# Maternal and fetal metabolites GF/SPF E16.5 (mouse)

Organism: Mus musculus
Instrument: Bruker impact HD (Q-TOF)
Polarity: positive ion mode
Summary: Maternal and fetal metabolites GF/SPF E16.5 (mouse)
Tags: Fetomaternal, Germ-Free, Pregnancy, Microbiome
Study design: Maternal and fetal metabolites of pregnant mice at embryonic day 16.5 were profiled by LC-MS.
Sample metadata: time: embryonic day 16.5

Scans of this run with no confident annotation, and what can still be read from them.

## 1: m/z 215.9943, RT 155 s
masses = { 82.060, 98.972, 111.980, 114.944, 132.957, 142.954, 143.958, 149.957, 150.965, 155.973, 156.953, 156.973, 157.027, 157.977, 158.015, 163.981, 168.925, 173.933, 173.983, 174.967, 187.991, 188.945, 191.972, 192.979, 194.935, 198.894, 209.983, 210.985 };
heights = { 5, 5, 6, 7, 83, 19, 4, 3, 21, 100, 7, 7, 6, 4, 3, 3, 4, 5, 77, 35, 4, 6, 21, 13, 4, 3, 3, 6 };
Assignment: Reads as inorganic or metal-containing ion. Estimated probability 0.80.

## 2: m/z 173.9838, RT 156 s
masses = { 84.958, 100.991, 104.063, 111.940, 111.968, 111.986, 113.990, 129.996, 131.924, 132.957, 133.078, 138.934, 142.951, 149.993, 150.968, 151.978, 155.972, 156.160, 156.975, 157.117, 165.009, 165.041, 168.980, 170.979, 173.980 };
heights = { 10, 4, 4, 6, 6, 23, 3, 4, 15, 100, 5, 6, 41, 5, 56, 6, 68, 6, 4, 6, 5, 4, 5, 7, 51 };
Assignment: Reads as inorganic or metal-containing ion. Estimated probability 0.80.

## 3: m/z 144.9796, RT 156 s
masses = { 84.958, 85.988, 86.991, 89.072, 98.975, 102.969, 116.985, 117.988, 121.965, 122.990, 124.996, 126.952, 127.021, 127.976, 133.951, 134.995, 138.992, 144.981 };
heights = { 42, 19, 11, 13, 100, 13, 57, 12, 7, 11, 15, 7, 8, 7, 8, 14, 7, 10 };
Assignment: Reads as inorganic or metal-containing ion. Estimated probability 0.80.

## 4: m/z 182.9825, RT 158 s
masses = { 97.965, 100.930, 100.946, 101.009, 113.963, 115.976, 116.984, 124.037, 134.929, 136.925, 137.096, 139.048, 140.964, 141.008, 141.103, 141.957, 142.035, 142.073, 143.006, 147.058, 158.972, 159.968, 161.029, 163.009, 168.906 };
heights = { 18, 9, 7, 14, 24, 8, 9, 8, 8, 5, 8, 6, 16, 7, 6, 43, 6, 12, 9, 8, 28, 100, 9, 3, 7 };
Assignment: Reads as inorganic or metal-containing ion. Estimated probability 0.80.

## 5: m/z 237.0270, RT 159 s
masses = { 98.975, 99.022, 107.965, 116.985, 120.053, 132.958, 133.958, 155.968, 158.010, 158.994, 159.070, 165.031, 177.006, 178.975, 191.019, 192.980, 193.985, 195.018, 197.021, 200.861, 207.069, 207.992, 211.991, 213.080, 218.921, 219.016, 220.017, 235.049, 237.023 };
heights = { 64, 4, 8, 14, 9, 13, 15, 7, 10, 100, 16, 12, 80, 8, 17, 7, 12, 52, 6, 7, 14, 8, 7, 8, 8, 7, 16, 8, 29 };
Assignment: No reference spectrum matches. Ranked ion formulas (unconfirmed): C6H10N2O6P+ (46% of fragment height). Neutral losses: C2H4O2 to 177.006.

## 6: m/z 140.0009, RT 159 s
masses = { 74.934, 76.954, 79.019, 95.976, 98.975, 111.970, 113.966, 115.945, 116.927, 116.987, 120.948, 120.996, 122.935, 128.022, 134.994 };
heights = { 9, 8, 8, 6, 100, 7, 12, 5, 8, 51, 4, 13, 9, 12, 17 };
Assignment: Reads as inorganic or metal-containing ion. Estimated probability 0.80.

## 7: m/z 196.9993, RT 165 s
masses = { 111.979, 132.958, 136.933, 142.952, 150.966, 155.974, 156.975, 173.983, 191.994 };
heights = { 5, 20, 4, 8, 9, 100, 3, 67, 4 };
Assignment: Reads as inorganic or metal-containing ion. Estimated probability 0.80.

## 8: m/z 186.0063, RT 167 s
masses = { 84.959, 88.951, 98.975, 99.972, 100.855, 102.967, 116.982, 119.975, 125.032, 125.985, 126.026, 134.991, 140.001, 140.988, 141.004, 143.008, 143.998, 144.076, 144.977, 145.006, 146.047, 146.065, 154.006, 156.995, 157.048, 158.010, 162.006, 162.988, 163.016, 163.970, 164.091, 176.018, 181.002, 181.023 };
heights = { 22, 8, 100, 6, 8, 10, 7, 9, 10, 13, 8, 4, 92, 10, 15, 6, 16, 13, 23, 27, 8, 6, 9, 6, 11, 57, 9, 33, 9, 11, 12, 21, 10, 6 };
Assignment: Likely calcium adduct ion: CaC6H7N2ONa+. Estimated probability 0.91.

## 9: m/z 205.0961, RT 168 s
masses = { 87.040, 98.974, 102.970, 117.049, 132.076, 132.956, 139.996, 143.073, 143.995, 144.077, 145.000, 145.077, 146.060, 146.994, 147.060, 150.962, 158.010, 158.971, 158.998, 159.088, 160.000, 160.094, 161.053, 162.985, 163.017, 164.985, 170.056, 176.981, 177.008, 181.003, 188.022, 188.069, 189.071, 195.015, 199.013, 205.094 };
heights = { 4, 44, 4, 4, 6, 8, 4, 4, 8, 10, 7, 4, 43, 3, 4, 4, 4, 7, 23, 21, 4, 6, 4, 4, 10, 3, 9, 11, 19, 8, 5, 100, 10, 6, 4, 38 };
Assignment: Main product ions: 188.069 C11H10NO2+, 146.060 C9H8NO+. Tentatively 2-(1H-indol-3-ylmethylamino)acetic acid, O=C(O)CNCc1c[nH]c2ccccc12 (C11H12N2O2, [M+H]+). Estimated probability 0.60.
Chance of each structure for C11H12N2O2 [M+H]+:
2-(1H-indol-3-ylmethylamino)acetic acid, O=C(O)CNCc1c[nH]c2ccccc12 60%
Tryptophan, NC(Cc1c[nH]c2ccccc12)C(=O)O 13%
none of these 27%

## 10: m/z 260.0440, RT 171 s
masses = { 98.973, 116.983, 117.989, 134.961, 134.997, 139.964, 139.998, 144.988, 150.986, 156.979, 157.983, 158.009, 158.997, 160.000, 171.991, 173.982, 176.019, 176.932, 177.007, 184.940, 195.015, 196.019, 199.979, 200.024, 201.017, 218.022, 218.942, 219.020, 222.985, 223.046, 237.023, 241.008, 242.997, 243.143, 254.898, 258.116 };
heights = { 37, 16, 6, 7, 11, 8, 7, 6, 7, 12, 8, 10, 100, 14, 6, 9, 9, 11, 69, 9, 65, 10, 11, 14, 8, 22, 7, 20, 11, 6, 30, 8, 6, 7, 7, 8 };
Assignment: Likely calcium adduct ion: CaC8H14NO6+. A better scan would help confirm this. Estimated probability 0.81.

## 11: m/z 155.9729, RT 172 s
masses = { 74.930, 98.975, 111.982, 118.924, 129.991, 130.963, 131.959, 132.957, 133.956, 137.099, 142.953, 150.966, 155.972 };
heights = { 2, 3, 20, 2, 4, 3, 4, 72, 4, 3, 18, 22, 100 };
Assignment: Reads as inorganic or metal-containing ion. Estimated probability 0.80.

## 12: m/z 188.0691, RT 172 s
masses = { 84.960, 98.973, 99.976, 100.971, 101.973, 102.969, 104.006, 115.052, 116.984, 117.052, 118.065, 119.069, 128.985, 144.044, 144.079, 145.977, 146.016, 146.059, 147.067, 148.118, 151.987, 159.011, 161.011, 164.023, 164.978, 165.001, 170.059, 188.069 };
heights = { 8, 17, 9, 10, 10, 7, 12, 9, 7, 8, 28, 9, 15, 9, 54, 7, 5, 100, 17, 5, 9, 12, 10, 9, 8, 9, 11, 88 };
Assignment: Ion formula probably C11H10NO2+. Estimated probability 0.68.

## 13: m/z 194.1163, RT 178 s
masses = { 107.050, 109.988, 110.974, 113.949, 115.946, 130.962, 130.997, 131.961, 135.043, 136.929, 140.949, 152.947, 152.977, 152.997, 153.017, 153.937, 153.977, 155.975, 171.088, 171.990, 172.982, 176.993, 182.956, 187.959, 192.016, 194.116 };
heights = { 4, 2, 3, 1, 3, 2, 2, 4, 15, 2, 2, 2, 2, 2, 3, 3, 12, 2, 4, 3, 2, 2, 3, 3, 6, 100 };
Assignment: Ion formula probably C11H16NO2+. A better scan would help confirm this.

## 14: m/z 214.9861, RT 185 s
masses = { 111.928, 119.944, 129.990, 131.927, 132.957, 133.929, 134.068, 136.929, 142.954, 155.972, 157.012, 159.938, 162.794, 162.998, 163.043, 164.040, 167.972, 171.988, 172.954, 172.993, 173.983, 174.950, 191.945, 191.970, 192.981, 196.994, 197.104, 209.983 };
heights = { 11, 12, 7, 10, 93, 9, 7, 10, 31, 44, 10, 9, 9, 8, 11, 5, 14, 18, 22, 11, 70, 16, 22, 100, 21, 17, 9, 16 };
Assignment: Reads as inorganic or metal-containing ion. A better scan would help confirm this. Estimated probability 0.74.

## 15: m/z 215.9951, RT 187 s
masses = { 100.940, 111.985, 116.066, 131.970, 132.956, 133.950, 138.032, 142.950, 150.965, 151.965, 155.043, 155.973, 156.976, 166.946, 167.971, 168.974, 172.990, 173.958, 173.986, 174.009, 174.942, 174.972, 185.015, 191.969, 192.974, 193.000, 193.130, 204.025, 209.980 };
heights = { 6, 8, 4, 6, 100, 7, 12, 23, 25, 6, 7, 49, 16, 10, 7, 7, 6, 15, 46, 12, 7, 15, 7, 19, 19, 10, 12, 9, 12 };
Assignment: Reads as inorganic or metal-containing ion. A better scan would help confirm this. Estimated probability 0.78.
